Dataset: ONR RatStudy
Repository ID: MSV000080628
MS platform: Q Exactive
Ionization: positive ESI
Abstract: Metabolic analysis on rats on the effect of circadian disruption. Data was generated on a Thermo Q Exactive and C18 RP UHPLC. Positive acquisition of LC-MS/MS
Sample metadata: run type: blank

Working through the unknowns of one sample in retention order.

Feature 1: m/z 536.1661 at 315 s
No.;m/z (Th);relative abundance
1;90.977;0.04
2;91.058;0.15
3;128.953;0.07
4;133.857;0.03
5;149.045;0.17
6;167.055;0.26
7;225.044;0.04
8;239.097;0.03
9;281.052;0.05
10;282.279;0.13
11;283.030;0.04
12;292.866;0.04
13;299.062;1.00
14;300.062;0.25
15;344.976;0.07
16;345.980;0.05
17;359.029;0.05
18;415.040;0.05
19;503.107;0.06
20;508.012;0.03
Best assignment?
Reads as siloxane background ion. (p = 0.95)

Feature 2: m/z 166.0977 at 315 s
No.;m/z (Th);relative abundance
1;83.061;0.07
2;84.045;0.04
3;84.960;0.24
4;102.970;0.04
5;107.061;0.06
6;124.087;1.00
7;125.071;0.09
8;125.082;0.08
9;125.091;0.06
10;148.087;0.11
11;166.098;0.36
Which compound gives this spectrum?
Ion C8H12N3O+, likely [M+H]+ of C8H11N3O; structure open. (p = 0.86).
Structure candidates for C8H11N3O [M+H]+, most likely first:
- N-(2,4-diaminophenyl)acetamide, CC(=O)Nc1ccc(N)cc1N (5%)
- CC(=O)Nc1cnc(C)nc1C (in silico) (5%)
- N-(2,5-dimethylpyrimidin-4-yl)acetamide, CC(=O)Nc1nc(C)ncc1C (in silico) (3%)
- not listed (87%)
Fragment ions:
- 166.098 precursor
- 148.087 C8H10N3+
- 125.071 C6H9N2O+
- 124.087 C6H10N3+
- 107.061 C6H7N2+
- 83.061 C4H7N2+

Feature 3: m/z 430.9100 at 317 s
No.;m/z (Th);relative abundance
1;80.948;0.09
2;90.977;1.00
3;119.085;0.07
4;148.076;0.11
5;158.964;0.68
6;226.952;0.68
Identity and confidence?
Reads as inorganic or metal-containing ion. (p = 0.80)

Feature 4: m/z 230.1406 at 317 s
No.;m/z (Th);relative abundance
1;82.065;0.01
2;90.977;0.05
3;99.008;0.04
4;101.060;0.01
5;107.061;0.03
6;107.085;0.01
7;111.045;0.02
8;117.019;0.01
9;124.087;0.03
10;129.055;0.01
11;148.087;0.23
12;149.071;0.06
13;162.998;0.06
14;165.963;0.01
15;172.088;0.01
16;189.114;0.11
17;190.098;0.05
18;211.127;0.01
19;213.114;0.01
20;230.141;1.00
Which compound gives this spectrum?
Ion formula probably C12H16N5+. Likely class: Diazines. (p = 0.81).
Fragment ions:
- 230.141 precursor
- 213.114 C12H13N4+
- 189.114 C10H13N4+
- 172.088 C10H10N3+
- 148.087 C8H10N3+
- 124.087 C6H10N3+
- 107.061 C6H7N2+
- 82.065 C5H8N+

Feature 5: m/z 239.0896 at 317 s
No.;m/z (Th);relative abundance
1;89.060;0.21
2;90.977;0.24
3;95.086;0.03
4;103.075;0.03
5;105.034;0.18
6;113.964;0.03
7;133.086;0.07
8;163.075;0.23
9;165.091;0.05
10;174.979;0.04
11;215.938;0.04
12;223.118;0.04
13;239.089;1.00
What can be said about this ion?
Unassigned.

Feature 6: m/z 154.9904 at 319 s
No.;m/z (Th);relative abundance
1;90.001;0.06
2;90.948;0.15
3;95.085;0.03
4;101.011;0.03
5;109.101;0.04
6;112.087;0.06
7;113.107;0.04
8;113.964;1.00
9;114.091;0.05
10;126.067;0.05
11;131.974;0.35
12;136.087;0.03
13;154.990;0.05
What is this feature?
Reads as iron adduct ion (FeC4H7N2O+). (p = 0.96)

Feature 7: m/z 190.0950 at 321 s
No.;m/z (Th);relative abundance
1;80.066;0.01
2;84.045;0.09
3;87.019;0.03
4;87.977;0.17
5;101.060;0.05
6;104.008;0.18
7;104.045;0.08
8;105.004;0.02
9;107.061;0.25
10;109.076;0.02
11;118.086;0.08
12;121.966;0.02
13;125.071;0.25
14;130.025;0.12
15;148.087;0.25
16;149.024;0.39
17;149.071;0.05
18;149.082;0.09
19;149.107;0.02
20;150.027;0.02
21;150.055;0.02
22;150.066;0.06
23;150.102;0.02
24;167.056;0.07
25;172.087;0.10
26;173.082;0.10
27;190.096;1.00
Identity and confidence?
No confident match or formula.

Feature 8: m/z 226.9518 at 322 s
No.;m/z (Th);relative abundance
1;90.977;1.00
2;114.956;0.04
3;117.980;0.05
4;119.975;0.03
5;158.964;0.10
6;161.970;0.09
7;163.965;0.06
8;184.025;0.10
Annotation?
Reads as inorganic or metal-containing ion. (p = 0.80)

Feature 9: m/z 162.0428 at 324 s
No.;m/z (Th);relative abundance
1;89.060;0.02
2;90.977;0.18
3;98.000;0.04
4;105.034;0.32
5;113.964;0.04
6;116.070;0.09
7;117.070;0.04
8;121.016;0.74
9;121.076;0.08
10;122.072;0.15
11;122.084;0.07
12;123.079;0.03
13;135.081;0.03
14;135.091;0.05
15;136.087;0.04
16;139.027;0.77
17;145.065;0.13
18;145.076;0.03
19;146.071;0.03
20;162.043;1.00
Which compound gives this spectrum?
No confident match or formula.

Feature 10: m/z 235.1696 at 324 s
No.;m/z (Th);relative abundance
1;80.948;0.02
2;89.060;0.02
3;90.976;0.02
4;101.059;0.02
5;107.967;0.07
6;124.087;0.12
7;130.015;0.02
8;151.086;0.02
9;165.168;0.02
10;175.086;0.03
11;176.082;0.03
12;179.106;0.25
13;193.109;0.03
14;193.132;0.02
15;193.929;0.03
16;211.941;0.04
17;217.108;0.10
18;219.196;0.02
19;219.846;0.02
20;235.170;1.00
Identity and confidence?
Ion formula probably C15H23O2+. A better scan would help confirm this.

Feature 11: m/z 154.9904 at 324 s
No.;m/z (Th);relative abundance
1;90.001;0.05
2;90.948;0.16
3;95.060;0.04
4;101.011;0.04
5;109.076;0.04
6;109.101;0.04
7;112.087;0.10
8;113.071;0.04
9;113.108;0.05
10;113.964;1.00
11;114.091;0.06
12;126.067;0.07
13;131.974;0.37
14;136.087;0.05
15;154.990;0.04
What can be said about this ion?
Reads as iron adduct ion (FeC4H7N2O+). (p = 0.96)

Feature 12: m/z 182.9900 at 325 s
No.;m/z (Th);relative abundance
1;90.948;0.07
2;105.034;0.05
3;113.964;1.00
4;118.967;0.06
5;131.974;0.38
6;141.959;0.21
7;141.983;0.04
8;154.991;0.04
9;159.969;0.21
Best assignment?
Reads as inorganic or metal-containing ion. (p = 0.80)

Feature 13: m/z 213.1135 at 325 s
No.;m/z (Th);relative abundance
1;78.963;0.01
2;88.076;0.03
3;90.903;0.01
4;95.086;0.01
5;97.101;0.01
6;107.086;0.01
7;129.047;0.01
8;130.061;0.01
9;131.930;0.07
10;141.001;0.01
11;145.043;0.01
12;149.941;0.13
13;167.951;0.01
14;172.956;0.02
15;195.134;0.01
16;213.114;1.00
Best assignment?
Reads as inorganic or metal-containing ion. A better scan would help confirm this. (p = 0.78)

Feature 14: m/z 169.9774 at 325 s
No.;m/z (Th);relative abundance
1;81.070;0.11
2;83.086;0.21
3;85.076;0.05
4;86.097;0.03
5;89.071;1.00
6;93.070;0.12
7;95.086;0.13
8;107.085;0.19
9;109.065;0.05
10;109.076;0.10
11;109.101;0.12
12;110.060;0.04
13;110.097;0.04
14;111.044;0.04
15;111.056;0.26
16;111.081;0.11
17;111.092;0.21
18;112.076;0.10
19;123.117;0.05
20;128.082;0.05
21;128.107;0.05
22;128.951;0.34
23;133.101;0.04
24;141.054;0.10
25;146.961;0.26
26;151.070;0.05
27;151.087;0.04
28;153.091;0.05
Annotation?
No confident match or formula.

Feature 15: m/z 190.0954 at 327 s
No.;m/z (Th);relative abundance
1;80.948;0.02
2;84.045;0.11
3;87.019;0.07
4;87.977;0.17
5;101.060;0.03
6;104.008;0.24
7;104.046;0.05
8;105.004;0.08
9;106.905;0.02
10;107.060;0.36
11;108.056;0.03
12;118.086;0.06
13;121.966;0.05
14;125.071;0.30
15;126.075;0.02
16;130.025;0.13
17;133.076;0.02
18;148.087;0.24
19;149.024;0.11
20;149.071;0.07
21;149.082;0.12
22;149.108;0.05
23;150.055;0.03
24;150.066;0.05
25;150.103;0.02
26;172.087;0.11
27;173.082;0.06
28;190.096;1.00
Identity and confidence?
No annotation.

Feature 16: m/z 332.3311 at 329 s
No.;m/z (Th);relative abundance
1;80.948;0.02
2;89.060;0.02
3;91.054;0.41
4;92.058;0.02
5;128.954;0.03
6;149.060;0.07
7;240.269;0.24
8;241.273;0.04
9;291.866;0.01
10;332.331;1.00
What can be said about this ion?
Likely Benzyl-dimethyl-tetradecylammonium, CCCCCCCCCCCCCC[N+](C)(C)Cc1ccccc1 or a close isomer (C23H42N, [M]+). Likely class: Benzene and substituted derivatives. (p = 0.83).
Structure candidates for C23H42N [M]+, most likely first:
- Benzyl-dimethyl-tetradecylammonium, CCCCCCCCCCCCCC[N+](C)(C)Cc1ccccc1 (46%)
- not listed (54%)
Fragment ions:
- 332.331 precursor
- 240.269 C16H34N+
- 91.054 C7H7+

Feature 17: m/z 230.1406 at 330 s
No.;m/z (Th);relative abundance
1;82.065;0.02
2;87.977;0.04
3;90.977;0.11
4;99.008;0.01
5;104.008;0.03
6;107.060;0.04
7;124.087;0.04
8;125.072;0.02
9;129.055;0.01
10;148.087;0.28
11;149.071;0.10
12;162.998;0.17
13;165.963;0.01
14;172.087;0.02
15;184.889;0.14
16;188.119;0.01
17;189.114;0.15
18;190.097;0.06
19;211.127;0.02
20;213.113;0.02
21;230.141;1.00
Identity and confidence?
Ion formula probably C12H16N5+.

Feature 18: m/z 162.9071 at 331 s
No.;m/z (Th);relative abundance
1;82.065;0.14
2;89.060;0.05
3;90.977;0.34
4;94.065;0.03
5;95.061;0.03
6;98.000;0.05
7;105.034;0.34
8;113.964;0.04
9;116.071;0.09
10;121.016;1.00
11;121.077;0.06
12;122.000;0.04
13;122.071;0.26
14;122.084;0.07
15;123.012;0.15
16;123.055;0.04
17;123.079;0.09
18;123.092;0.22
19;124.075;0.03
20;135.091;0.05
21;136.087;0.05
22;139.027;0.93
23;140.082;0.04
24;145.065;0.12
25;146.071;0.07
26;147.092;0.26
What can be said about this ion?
No annotation.

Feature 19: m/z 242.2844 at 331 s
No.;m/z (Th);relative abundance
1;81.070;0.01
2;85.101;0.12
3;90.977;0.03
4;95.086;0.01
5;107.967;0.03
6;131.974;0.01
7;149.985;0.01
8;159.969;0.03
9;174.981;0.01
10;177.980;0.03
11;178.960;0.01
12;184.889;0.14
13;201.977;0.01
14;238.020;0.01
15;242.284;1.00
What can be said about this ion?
Ion formula C16H36N+; adduct and structure open.
